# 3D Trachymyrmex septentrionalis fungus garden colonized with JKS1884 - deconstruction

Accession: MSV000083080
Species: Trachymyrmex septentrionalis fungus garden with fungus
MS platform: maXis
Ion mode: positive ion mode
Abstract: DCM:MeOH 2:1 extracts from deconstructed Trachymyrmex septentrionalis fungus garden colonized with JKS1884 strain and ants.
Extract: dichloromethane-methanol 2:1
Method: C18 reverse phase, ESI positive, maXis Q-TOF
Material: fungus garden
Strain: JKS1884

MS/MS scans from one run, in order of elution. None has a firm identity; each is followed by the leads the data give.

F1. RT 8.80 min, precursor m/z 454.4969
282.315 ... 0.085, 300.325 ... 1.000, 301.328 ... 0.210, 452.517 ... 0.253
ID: Best ion formula, uncertain: C30H64NO+. Confidence 0.81.
Assigned peaks: 282.315: C19H40N+; 300.325: C19H42NO+

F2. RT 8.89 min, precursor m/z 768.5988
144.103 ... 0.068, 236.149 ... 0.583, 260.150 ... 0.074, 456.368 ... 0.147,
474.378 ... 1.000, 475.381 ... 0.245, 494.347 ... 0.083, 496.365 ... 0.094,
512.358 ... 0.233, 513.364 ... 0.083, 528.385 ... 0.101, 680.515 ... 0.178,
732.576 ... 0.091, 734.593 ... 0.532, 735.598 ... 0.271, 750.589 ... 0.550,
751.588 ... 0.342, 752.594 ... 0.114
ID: Neutral losses: H2O to 750.589. Fragments with one fitting formula: 144.103 C7H14NO2+.

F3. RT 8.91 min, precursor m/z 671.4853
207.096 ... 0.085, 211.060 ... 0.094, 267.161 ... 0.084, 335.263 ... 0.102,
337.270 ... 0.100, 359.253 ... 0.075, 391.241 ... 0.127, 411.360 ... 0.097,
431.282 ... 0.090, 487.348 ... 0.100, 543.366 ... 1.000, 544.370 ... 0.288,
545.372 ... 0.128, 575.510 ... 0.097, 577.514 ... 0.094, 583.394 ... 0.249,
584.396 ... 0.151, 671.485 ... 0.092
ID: Best ion formula, uncertain: C39H68NaO7+. The call may need more than this one scan.

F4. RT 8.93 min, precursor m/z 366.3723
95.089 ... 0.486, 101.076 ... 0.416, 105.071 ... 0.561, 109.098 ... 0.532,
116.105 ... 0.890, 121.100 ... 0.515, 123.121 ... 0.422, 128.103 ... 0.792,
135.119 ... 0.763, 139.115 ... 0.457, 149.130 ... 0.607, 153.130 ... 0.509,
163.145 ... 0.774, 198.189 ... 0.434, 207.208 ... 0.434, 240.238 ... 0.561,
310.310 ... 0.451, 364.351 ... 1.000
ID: Best ion formula, uncertain: C24H48NO+. A better scan would help confirm this. Some main peaks are unassigned, so the spectrum may be mixed.

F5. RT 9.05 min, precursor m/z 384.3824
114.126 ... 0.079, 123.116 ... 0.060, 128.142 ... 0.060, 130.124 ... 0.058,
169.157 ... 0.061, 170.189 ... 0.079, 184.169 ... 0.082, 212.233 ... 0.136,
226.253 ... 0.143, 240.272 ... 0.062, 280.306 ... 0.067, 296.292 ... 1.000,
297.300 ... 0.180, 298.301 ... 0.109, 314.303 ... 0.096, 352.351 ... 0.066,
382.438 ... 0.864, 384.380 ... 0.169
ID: The ion is C24H50NO2+. A better scan would help confirm this.

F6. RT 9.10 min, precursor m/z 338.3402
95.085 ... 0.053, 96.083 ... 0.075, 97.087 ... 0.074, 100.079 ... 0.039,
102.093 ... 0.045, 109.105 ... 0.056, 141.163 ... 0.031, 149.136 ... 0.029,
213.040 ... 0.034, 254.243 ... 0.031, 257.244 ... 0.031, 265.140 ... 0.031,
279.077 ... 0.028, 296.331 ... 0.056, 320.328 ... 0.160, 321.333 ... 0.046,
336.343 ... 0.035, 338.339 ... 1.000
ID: Neutral losses: C2H2O to 296.331. Fragments with one fitting formula: 141.163 C10H21+, 95.085 C7H11+.

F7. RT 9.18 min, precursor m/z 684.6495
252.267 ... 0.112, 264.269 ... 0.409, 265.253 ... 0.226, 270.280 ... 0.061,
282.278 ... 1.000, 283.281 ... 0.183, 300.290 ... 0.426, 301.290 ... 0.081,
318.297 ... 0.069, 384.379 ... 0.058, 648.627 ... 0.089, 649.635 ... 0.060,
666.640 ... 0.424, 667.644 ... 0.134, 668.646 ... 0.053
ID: Tentatively the lipid Cer 42:0;O4 (C42H85NO5, [M+H]+). Confidence 0.53.
Assigned peaks: 264.269: C18H34N+; 265.253: C18H33O+; 270.280: C17H36NO+; 282.278: C18H36NO+; 300.290: C18H38NO2+; 301.290: C22H37+; 648.627: C42H82NO3+ (2 H2O lost); 666.640: C42H84NO4+ (H2O lost)

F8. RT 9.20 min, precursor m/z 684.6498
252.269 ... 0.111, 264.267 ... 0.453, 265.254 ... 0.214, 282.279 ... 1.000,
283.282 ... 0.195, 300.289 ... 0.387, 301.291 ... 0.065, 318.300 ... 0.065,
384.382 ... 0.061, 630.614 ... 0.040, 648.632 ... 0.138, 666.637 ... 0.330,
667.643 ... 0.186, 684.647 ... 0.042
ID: Tentatively the lipid Cer 42:0;O4 (C42H85NO5, [M+H]+). Confidence 0.53.
Assigned peaks: 252.269: C17H34N+; 264.267: C18H34N+; 265.254: C18H33O+; 282.279: C18H36NO+; 300.289: C18H38NO2+; 318.300: C18H40NO3+; 648.632: C42H82NO3+ (2 H2O lost); 666.637: C42H84NO4+ (H2O lost); 684.647: precursor

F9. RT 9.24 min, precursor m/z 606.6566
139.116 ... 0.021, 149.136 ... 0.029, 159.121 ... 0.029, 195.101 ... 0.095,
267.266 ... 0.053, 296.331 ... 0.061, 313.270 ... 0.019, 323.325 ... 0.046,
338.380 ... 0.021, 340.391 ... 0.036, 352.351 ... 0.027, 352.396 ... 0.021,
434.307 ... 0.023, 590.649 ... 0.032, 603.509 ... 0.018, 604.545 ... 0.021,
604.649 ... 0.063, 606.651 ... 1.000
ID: Not annotated.

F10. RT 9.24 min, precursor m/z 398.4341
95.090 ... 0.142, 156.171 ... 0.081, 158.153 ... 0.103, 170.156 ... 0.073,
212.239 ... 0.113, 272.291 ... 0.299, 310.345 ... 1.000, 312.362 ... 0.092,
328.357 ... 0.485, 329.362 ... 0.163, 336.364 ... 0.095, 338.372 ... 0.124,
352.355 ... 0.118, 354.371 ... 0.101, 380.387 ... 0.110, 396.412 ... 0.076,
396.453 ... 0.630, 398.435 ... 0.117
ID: Best ion formula, uncertain: C26H56NO+. A better scan would help confirm this.

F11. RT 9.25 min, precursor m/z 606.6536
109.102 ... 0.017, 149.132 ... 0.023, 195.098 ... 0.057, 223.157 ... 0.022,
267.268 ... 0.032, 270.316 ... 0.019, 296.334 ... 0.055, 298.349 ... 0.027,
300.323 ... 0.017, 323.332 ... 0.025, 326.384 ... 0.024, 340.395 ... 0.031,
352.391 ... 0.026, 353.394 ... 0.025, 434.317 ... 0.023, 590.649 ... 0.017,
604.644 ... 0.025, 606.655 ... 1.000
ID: Fragments with one fitting formula: 149.132 C11H17+.

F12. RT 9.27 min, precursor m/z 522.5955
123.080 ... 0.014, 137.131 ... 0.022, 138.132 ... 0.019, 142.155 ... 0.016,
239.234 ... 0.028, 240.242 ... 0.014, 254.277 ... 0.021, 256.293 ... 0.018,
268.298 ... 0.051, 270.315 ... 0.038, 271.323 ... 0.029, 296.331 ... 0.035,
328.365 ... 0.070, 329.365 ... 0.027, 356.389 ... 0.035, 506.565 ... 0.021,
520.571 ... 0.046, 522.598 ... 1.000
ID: Best ion formula, uncertain: C36H76N+.

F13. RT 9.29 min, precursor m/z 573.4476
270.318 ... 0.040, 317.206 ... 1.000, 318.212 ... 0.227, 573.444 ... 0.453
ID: Best ion formula, uncertain: C36H61O5+. A better scan would help confirm this. Some main peaks are unassigned, so the spectrum may be mixed.

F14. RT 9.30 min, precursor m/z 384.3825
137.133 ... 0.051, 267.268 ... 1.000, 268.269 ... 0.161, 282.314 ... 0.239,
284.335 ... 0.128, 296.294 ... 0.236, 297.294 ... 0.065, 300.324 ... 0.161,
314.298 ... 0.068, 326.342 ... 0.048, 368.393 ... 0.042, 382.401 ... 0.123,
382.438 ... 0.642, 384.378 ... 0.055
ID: Best ion formula, uncertain: C24H50NO2+. A better scan would help confirm this.

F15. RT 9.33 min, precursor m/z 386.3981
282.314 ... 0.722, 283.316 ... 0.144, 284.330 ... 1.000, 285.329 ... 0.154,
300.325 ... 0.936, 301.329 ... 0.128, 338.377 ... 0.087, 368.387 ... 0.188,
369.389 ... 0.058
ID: Best ion formula, uncertain: C24H52NO2+. This ion alone may not settle the call. Confidence 0.58.
Assigned peaks: 284.330: C19H42N+; 300.325: C19H42NO+ (C5H10O lost); 338.377: C23H48N+ (CH4O2 lost)

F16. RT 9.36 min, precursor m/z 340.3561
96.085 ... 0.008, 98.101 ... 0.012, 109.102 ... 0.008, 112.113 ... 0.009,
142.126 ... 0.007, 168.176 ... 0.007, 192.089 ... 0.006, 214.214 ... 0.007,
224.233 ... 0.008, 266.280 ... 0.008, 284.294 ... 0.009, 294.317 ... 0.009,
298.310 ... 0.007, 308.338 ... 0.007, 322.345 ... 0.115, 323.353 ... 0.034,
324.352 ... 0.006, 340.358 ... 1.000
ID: Best ion formula, uncertain: C22H46NO+. Confidence 0.87.
Assigned peaks: 109.102: C8H13+; 112.113: C7H14N+; 168.176: C11H22N+; 284.294: C18H38NO+ (C4H8 lost); 294.317: C20H40N+ (C2H6O lost); 298.310: C19H40NO+ (C3H6 lost); 322.345: C22H44N+ (H2O lost); 340.358: precursor

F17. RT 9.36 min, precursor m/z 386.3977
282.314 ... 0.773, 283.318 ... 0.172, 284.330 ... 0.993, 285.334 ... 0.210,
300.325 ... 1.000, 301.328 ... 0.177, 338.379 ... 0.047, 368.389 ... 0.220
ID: Ion C24H52NO2+, likely [M+H]+ of C24H51NO2; structure open. Confidence 0.72.
Assigned peaks: 284.330: C19H42N+; 300.325: C19H42NO+ (C5H10O lost); 338.379: C23H48N+ (CH4O2 lost); 368.389: C24H50NO+ (H2O lost)

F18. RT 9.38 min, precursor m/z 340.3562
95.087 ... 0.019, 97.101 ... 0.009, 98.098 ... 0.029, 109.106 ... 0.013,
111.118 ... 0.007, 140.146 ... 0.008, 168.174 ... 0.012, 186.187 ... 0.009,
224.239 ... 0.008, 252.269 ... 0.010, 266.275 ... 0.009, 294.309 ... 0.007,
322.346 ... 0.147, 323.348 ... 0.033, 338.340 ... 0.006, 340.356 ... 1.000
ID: Ion C22H46NO+, likely [M+H]+ of C22H45NO; structure open. Confidence 0.89.
Assigned peaks: 97.101: C7H13+; 111.118: C8H15+; 168.174: C11H22N+; 252.269: C17H34N+ (C5H12O lost); 322.346: C22H44N+ (H2O lost); 340.356: precursor
Candidates for C22H45NO [M+H]+, with the chance of each: 0.28 2-[[(Z)-icos-11-enyl]amino]ethanol, CCCCCCCCC=CCCCCCCCCCCNCCO; 0.06 3-(nonadec-1-enylamino)propan-1-ol, CCCCCCCCCCCCCCCCCC=CNCCCO; 0.03 CCCCCCCCCCCCCCCCC1CCC(O)C(C)N1 (in silico); 0.63 something else

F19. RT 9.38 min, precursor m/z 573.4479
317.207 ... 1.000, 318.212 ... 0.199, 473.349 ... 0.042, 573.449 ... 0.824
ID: Best ion formula, uncertain: C36H61O5+. A better scan would help confirm this. Some main peaks are unassigned, so the spectrum may be mixed.

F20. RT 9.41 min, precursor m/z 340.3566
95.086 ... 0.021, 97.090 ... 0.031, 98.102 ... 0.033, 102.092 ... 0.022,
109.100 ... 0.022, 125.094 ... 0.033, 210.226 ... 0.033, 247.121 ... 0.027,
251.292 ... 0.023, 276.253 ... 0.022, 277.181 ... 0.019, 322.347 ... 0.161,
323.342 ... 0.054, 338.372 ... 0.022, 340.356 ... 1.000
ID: Best ion formula, uncertain: C22H46NO+.

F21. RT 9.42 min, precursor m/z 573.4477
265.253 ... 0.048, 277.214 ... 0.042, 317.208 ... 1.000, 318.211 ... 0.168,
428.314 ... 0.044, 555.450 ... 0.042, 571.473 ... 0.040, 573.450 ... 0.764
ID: Best ion formula, uncertain: C36H61O5+. A better scan would help confirm this.

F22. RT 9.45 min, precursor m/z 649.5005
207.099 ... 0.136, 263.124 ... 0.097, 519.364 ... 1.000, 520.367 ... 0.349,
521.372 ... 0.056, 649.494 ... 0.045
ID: Best ion formula, uncertain: C37H70NaO7+. A better scan would help confirm this. Confidence 0.74.
Assigned peaks: 207.099: C10H16NaO3+; 519.364: C29H52NaO6+

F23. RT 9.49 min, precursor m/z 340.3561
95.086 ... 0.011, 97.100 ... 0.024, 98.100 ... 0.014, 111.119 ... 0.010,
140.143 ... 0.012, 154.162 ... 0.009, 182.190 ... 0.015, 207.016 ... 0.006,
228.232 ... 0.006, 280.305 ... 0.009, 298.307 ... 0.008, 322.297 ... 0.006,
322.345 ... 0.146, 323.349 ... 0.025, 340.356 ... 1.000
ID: Best ion formula, uncertain: C22H46NO+. A better scan would help confirm this.

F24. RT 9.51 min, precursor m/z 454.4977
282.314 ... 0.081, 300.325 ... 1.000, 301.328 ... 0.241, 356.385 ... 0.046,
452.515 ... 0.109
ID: Best ion formula, uncertain: C30H64NO+. Confidence 0.81.
Assigned peaks: 282.314: C19H40N+; 300.325: C19H42NO+

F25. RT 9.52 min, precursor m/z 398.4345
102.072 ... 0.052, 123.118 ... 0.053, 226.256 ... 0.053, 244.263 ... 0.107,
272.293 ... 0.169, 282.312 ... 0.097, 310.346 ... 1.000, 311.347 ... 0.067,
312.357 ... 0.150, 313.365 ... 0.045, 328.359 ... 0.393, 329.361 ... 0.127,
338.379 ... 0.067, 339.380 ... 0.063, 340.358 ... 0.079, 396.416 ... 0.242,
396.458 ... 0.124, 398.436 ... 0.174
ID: Best ion formula, uncertain: C26H56NO+. A better scan would help confirm this. Confidence 0.84.
Assigned peaks: 244.263: C15H34NO+; 310.346: C21H44N+ (C5H12O lost); 328.359: C21H46NO+ (C5H10 lost); 338.379: C23H48N+ (C3H8O lost); 340.358: C22H46NO+ (C4H10 lost); 398.436: precursor
